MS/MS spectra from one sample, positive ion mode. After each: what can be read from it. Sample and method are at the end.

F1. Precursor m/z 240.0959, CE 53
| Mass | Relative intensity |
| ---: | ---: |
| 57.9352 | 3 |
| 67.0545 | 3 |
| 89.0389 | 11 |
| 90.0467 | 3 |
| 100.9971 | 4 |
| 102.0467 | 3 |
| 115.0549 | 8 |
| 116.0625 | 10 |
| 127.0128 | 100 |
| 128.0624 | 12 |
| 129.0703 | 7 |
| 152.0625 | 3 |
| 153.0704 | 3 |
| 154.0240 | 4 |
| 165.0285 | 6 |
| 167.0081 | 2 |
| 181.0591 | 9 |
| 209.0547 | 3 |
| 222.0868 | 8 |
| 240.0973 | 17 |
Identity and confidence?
Composition C13H17ClNO+; not identified further. The selected precursor is its M+2 isotope peak. Observed at 24.9 min.

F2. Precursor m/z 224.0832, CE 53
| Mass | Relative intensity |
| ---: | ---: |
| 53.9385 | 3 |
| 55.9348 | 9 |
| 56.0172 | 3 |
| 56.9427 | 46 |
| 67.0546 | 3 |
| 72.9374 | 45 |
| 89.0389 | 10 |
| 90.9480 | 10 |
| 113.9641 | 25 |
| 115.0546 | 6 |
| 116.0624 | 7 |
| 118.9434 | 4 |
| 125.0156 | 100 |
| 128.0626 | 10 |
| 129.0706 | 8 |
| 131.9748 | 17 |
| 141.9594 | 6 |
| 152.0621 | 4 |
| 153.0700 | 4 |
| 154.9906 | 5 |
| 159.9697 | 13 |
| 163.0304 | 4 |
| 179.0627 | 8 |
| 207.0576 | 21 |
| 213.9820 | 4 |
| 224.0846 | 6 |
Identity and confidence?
Composition C12H15ClNO+; not identified further. Much of the strong signal is not assigned to this ion. Observed at 24.9 min.

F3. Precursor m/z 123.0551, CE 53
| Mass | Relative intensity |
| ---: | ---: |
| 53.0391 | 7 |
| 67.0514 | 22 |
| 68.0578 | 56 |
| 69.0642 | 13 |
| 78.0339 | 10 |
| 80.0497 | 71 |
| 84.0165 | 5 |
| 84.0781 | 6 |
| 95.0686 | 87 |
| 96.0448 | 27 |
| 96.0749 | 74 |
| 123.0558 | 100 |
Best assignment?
Composition C6H7N2O+; not identified further. The spectrum may be mixed. Observed at 24.9 min.

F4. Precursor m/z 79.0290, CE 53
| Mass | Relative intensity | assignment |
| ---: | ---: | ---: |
| 52.0188 | 100 | C3H2N+ |
| 52.1737 | 12 |  |
| 52.9236 | 11 |  |
| 61.6229 | 14 |  |
| 72.5600 | 12 |  |
| 72.8275 | 12 |  |
Which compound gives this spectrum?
Ion C4H3N2+, likely [M+H]+ of C4H2N2; structure open. A better scan would help confirm this. Observed at 24.9 min.
Structure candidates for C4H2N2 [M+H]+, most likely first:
fumaronitrile, N#CC=CC#N 30%
2-methylidenepropanedinitrile, C=C(C#N)C#N 4%
none of these 66%

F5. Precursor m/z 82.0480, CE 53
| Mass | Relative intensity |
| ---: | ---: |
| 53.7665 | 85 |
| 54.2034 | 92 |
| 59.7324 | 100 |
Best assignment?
Composition C4H5N2+; not identified further. The selected precursor is its M+1 isotope peak. Observed at 24.9 min.

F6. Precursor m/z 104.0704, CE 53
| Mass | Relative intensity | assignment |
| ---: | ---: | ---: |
| 58.0656 | 64 | C3H8N+ |
| 59.0734 | 7 |  |
| 60.0812 | 100 | C3H10N+ |
| 104.0712 | 5 | C4H10NO2+ precursor |
What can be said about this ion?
Ion C4H10NO2+, likely [M+H]+ of C4H9NO2; structure open. The spectrum may be mixed. Observed at 24.9 min.

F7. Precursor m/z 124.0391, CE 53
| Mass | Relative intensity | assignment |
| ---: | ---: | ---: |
| 55.9640 | 14 |  |
| 80.0498 | 47 | C5H6N+ |
| 96.0446 | 35 | C5H6NO+ |
| 97.0778 | 16 |  |
| 124.0398 | 100 | C6H6NO2+ precursor |
Best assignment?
[M+H]+ of C6H5NO2; probably nicotinic acid, O=C(O)c1cccnc1 or a near isomer. Likely class: Pyridines and derivatives. The spectrum may be mixed. Observed at 24.9 min.
Structure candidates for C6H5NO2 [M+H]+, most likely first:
nicotinic acid, O=C(O)c1cccnc1 48%
Isonicotinic acid, O=C(O)c1ccncc1 18%
3,4-didehydro-1,2-dihydropyridine-6-carboxylic acid, O=C(O)C1=CC#CCN1 3%
none of these 31%

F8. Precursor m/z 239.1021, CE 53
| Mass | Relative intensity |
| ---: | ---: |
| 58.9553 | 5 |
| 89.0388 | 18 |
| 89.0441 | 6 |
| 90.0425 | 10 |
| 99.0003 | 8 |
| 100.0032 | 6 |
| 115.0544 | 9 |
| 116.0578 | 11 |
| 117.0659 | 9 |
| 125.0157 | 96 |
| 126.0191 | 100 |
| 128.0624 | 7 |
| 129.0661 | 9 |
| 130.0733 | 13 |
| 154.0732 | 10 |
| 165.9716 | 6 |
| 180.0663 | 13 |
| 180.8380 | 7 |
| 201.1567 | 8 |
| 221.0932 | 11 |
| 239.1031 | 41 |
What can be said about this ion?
Composition C13H17ClNO+; not identified further. The selected precursor is its M+1 isotope peak. Observed at 24.9 min.

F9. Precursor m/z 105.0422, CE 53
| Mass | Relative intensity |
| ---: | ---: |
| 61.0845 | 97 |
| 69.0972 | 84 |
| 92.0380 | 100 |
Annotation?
Composition C4H6N2Na+; not identified further. This ion alone may not settle the call. Observed at 24.9 min.

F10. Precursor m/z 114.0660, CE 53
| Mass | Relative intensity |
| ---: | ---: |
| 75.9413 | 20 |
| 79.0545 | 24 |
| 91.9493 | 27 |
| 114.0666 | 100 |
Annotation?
Best ion formula, uncertain: C4H8N3O+. A better scan would help confirm this. The spectrum may be mixed. Observed at 24.9 min.

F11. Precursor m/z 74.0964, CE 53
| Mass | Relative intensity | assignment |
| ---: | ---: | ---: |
| 56.0022 | 1 |  |
| 56.0500 | 8 |  |
| 57.0340 | 4 |  |
| 57.0704 | 17 | C4H9+ |
| 63.4256 | 1 |  |
| 74.0967 | 100 | C4H12N+ precursor |
Which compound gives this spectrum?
Composition C4H12N+; not identified further. Likely class: Organonitrogen compounds. Observed at 25.0 min.

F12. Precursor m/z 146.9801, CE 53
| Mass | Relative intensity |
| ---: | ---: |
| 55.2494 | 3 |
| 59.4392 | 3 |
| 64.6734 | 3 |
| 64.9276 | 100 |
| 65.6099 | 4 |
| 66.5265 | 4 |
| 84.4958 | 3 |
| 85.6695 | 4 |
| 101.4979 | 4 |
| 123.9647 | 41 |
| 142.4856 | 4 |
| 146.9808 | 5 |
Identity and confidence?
Likely inorganic or metal-containing ion. Observed at 25.0 min.

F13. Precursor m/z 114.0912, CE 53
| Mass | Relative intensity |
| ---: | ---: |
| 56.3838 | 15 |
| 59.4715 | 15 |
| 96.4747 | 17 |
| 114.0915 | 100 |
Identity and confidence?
Composition C6H12NO+; not identified further. A better scan would help confirm this. The spectrum may be mixed. Observed at 25.0 min.

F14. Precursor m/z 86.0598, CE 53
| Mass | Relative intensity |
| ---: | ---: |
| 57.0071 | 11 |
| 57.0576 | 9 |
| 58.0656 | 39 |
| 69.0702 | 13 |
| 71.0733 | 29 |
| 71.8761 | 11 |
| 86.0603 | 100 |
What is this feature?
Ion C4H8NO+, likely [M+H]+ of C4H7NO; structure open. Observed at 25.0 min.

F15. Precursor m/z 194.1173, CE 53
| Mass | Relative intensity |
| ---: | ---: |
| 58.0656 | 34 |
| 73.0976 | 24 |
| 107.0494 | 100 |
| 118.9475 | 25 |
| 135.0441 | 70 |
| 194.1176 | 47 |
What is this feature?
Neutral losses: C3H9N to 135.0441. Observed at 25.0 min.

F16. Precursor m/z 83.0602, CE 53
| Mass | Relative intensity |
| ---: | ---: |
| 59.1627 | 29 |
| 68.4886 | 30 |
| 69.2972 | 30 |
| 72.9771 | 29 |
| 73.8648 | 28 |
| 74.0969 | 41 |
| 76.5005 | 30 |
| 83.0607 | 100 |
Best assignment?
Composition C4H7N2+; not identified further. A better scan would help confirm this. Much of the strong signal is not assigned to this ion. Observed at 25.0 min.

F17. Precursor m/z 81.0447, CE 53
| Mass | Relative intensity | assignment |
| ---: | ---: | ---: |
| 53.9980 | 10 |  |
| 54.0344 | 100 | C3H4N+ |
| 74.0882 | 4 |  |
| 81.0450 | 34 | C4H5N2+ precursor |
What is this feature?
Ion C4H5N2+, likely [M+H]+ of C4H4N2; structure open. Observed at 25.0 min.
Structure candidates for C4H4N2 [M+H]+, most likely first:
Pyrimidine, c1cncnc1 30%
Pyrazine, c1cnccn1 27%
Pyridazine, c1ccnnc1 10%
none of these 33%

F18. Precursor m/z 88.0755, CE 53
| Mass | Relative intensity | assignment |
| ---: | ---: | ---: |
| 55.0364 | 1 |  |
| 70.0655 | 40 | C4H8N+ |
| 71.0131 | 29 |  |
| 88.0760 | 100 | C4H10NO+ precursor |
Best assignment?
Ion C4H10NO+, likely [M+H]+ of C4H9NO; structure open. Observed at 25.0 min.
Structure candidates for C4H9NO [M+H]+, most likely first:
2-(1-Aziridinyl)ethanol, OCCN1CC1 26%
1-aminocyclobutan-1-ol, NC1(O)CCC1 6%
1-(methylamino)prop-2-en-1-ol, C=CC(O)NC 5%
none of these 63%

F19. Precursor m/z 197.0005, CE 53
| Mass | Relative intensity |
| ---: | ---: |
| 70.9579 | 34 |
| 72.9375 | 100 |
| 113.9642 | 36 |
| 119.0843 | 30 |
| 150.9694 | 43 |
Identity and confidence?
Likely inorganic or metal-containing ion. Observed at 25.0 min.

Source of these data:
Source: Rattus norvegicus
Instrument: Thermo Q Exactive Orbitrap
Study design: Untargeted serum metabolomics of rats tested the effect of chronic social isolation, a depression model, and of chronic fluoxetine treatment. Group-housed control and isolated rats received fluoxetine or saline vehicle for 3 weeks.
Run details: time: 3 weeks treatment; material: serum; treatment: vehicle (saline); health: control (group housed); chromatography: HILIC; SeQuant ZIC-HILIC (150 x 2.1mm,5um)
Study: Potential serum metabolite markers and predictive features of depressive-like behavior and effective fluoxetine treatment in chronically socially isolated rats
